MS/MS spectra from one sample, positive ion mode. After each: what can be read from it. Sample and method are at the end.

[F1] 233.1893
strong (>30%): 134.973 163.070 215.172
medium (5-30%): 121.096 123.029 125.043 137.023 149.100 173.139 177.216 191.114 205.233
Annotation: Ion formula C16H25O+; adduct and structure open. This scan alone may not settle the call. Much of the strong signal is not assigned to this ion. RT = 912 s

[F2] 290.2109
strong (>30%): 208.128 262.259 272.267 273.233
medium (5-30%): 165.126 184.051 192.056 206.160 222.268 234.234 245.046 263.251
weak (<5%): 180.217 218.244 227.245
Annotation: Tentative composition C18H28NO2+. Much of the strong signal is not assigned to this ion. RT = 933 s

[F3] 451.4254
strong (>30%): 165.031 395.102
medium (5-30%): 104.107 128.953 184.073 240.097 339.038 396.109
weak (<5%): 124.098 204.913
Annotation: Tentative composition C28H55N2O2+. Another ion of the same compound would help confirm this. Much of the strong signal is not assigned to this ion. RT = 933 s

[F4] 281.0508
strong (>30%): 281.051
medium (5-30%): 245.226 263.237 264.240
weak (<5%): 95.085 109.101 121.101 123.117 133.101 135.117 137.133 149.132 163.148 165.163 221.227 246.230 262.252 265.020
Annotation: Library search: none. No formula scored well. RT = 931 s

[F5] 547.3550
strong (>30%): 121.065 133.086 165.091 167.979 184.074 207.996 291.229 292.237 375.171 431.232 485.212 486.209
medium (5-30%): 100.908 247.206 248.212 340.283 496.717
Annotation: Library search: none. No formula scored well. Small ions: 133.086 C6H13O3+, 121.065 C8H9O+. Often a marker: 133.086 (polyethylene glycol unit); isomers are possible. RT = 960 s

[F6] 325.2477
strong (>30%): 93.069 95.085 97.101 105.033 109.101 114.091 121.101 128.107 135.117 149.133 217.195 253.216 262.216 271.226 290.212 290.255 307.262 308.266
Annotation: Tentative composition C18H33N2O3+. This scan alone may not settle the call. Estimated probability 0.70. RT = 939 s.
Fragment ions: 93.069 C7H9+; 95.085 C7H11+; 97.101 C7H13+; 105.033 C7H5O+; 109.101 C8H13+; 114.091 C6H12NO+; 121.101 C9H13+; 128.107 C7H14NO+; 135.117 C10H15+; 149.133 C11H17+; 217.195 C16H25+; 253.216 C16H29O2+ (loss of C2H4N2O); 262.216 C17H28NO+ (loss of CH5NO2); 271.226 C16H31O3+ (loss of C2H2N2); 290.212 C18H28NO2+ (loss of H2O + NH3)

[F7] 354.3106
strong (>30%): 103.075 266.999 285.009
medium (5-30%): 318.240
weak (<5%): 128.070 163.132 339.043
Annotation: Reads as siloxane background ion. Estimated probability 0.95. RT = 918 s

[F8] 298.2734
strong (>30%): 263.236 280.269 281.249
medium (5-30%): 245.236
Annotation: Ion formula C18H36NO2+; adduct and structure open. RT = 965 s

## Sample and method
Source: Homo sapiens
Mass spectrometer: LTQ Orbitrap Velos
Treatment: mock infection
Material: Calu-3 2B4 cells
Time: 3 hours
Method: lipidomics, positive mode
Title: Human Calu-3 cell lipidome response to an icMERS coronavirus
